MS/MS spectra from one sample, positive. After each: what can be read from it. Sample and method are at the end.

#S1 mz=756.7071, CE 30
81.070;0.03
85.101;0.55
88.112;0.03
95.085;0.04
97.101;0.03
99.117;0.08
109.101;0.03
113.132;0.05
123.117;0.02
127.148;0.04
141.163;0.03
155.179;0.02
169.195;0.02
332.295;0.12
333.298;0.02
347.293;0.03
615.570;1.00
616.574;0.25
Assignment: Tentative formulas, best first: C46H94NO6+ 0.49. Small ions: 99.117 C7H15+, 85.101 C6H13+. The spectrum may be mixed. RT = 972 s

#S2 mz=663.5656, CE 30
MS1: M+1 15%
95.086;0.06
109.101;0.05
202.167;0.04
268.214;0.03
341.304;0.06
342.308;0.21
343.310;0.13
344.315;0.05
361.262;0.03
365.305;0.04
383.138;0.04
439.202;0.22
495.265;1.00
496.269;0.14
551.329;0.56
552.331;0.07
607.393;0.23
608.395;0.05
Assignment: Small ions: 109.101 C8H13+, 95.086 C7H11+. RT = 972 s

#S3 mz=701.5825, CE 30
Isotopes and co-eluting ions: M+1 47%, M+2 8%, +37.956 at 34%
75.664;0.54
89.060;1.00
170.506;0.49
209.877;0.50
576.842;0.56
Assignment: Ion formula probably C43H77N2O5+. This ion alone may not settle the call. Some main peaks are unassigned, so the spectrum may be mixed. RT = 972 s

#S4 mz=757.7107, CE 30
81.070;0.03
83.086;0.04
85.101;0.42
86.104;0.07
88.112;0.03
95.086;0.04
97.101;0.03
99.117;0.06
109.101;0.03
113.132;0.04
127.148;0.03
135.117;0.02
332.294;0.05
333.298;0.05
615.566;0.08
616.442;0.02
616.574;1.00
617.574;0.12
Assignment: Small ions: 99.117 C7H15+, 85.101 C6H13+. The spectrum may be mixed. RT = 972 s

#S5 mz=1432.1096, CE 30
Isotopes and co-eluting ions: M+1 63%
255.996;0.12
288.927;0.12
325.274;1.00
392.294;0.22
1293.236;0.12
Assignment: Ion formula probably C80H157N2O14P2+. RT = 972 s.
Fragment ions: 325.274 C20H37O3+; 392.294 C27H38NO+

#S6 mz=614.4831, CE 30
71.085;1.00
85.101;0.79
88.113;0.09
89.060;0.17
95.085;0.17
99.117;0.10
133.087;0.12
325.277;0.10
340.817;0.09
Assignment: Ion formula probably C31H68NO10+. RT = 972 s.
Fragment ions: 71.085 C5H11+; 85.101 C6H13+; 89.060 C4H9O2+; 95.085 C7H11+; 99.117 C7H15+; 133.087 C6H13O3+; 325.277 C23H35N+•
Ranked candidates for C31H64O10 [M+NH4]+: CCCCCCCCCCCCCOCCOCCOCCOCCOCCOCCOCCOCCOCCO 0.27; not listed 0.73

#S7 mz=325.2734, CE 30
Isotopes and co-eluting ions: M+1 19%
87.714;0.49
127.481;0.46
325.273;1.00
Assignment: Composition C20H37O3+; not identified further. Possibly formed in the source. RT = 972 s

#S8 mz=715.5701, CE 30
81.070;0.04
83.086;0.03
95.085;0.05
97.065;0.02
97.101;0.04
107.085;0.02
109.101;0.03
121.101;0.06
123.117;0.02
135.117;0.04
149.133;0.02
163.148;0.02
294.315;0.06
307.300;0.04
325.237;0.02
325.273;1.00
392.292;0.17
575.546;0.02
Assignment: Small ions: 121.101 C9H13+, 95.085 C7H11+. The spectrum may be mixed. RT = 973 s

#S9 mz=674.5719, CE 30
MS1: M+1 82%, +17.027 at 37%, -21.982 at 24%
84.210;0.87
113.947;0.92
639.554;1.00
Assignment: Composition C42H76NO5+; not identified further. This scan alone may not settle the call. Some main peaks are unassigned, so the spectrum may be mixed. RT = 973 s

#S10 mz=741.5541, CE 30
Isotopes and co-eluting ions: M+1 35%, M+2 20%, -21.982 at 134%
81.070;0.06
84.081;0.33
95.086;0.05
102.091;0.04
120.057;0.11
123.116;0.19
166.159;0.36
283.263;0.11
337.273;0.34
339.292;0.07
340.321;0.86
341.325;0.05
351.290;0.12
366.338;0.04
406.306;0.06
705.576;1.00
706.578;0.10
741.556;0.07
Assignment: Neutral losses: HCl to 705.576. Small ions: 166.159 C11H20N+, 123.116 C9H15+, 84.081 C5H10N+, 81.070 C6H9+. Commonly read as 84.081 (lysine or pipecolate immonium), though other structures fit. RT = 973 s

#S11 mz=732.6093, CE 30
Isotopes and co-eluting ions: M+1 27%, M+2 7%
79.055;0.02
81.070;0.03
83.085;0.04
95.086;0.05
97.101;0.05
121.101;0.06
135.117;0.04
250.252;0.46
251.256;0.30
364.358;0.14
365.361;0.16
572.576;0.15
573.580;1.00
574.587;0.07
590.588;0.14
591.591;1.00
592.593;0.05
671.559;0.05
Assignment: Composition C41H84N2O6P+; not identified further. The selected precursor is its M+1 isotope peak. RT = 973 s

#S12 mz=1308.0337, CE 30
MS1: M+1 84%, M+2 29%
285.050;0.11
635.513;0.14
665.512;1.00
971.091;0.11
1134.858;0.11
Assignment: Ion formula probably C82H140NaO10+. This ion alone may not settle the call. Some main peaks are unassigned, so the spectrum may be mixed. RT = 973 s

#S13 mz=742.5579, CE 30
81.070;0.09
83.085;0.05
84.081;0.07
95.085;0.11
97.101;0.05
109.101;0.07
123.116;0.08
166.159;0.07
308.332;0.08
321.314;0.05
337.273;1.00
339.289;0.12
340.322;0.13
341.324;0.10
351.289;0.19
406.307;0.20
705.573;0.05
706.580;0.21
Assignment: Small ions: 166.159 C11H20N+, 123.116 C9H15+, 109.101 C8H13+, 95.085 C7H11+, 84.081 C5H10N+, 81.070 C6H9+. The spectrum may be mixed. RT = 974 s

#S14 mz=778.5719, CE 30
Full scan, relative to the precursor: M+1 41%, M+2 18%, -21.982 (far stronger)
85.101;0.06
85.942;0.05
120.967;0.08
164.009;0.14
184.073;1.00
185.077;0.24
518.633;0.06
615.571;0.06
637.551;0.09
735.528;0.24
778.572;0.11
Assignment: Ion formula probably C43H82NNaO7P+. RT = 974 s.
Fragment ions: 85.101 C6H13+; 164.009 C2H8NNaO4P+; 615.571 C41H75O3+; 637.551 C41H74NaO3+; 735.528 C41H77NaO7P+; 778.572 C43H82NNaO7P+ (precursor)

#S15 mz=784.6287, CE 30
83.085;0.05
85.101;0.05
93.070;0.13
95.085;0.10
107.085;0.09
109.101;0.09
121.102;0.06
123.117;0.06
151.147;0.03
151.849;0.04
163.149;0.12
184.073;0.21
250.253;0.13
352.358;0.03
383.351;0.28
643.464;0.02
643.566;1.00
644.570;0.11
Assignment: Small ions: 109.101 C8H13+, 107.085 C8H11+, 95.085 C7H11+, 93.070 C7H9+, 83.085 C6H11+. The spectrum may be mixed. RT = 974 s

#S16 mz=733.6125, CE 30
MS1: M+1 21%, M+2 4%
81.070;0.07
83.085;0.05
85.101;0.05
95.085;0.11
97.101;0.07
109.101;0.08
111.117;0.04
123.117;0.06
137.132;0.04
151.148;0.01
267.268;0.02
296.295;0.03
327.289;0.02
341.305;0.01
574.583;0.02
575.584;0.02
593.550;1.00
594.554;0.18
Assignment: Ion formula probably C41H84N2O6P+. The selected precursor is its M+2 isotope peak. RT = 975 s

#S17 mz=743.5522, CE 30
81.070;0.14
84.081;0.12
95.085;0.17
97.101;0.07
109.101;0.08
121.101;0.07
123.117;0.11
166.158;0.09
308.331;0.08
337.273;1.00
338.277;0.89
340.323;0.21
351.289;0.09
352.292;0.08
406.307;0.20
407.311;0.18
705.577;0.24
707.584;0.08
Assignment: Small ions: 166.158 C11H20N+, 123.117 C9H15+, 121.101 C9H13+, 109.101 C8H13+, 97.101 C7H13+, 95.085 C7H11+, 84.081 C5H10N+, 81.070 C6H9+. The spectrum may be mixed. RT = 975 s

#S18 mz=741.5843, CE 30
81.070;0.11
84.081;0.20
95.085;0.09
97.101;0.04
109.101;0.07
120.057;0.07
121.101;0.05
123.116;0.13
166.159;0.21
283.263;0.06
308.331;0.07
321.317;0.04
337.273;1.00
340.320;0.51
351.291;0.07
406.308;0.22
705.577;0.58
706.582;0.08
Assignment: Small ions: 166.159 C11H20N+, 123.116 C9H15+, 109.101 C8H13+, 95.085 C7H11+, 84.081 C5H10N+, 81.070 C6H9+. Commonly read as 84.081 (lysine or pipecolate immonium), though other structures fit. The spectrum may be mixed. RT = 975 s

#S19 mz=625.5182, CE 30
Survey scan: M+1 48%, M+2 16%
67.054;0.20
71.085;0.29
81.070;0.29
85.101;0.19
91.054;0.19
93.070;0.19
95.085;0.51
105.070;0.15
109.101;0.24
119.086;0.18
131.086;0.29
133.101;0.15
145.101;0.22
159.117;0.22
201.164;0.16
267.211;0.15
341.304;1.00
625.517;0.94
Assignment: Ion formula probably C41H69O4+. RT = 975 s.
Fragment ions: 67.054 C5H7+; 71.085 C5H11+; 81.070 C6H9+; 85.101 C6H13+; 91.054 C7H7+; 93.070 C7H9+; 95.085 C7H11+; 105.070 C8H9+; 109.101 C8H13+; 119.086 C9H11+; 131.086 C10H11+; 133.101 C10H13+; 145.101 C11H13+; 159.117 C12H15+; 201.164 C15H21+; 341.304 C21H41O3+; 625.517 C41H69O4+ (precursor)

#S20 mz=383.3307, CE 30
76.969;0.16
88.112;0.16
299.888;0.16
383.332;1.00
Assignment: Ion formula probably C27H43O+. This scan alone may not settle the call. The spectrum may be mixed. RT = 976 s

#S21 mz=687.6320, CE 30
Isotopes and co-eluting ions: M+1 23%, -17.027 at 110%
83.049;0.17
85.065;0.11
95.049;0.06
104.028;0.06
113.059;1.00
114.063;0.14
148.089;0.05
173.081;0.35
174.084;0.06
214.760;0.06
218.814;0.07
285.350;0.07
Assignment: Tentative formulas, best first: C42H87O4S+ 0.12. Small ions: 173.081 C8H13O4+, 113.059 C6H9O2+, 95.049 C6H7O+, 85.065 C5H9O+, 83.049 C5H7O+. RT = 976 s

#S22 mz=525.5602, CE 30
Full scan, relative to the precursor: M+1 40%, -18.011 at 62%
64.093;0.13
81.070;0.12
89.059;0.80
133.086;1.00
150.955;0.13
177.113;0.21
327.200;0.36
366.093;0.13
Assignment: Small ions: 133.086 C6H13O3+, 89.059 C4H9O2+, 81.070 C6H9+. Commonly read as 133.086 (polyethylene glycol unit), 89.059 (polyethylene glycol unit), though other structures fit. RT = 977 s

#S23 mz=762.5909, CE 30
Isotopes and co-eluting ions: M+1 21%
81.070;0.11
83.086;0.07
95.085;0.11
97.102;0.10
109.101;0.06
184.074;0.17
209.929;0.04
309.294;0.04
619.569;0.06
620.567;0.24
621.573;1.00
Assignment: Ion formula probably C42H83NO8P+. The selected precursor is its M+2 isotope peak. RT = 977 s

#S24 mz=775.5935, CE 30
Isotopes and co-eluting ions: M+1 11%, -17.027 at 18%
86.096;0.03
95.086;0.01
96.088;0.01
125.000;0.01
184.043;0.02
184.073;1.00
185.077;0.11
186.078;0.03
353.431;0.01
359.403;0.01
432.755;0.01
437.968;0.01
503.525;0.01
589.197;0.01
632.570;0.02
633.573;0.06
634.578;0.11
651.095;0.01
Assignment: Ion formula probably C42H84N2O8P+. This ion alone may not settle the call. RT = 977 s.
Fragment ions: 184.073 C5H15NO4P+

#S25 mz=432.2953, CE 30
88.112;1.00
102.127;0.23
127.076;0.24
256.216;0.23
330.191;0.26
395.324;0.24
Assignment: Ion formula probably C22H42NO7+. This scan alone may not settle the call. The spectrum may be mixed. RT = 977 s.
Fragment ions: 88.112 C5H14N+; 102.127 C6H16N+; 127.076 C7H11O2+; 330.191 C16H28NO6+

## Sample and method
Species: Caenorhabditis elegans
MS platform: Thermo Orbitrap ID-X Tribrid
Material: whole worms (day 1 adults)
Time: day 1 adult
Medium: NGM plates with OP50, 51 mM NaCl
Method: positive mode lipidomics, C18
Genotype: wild type
This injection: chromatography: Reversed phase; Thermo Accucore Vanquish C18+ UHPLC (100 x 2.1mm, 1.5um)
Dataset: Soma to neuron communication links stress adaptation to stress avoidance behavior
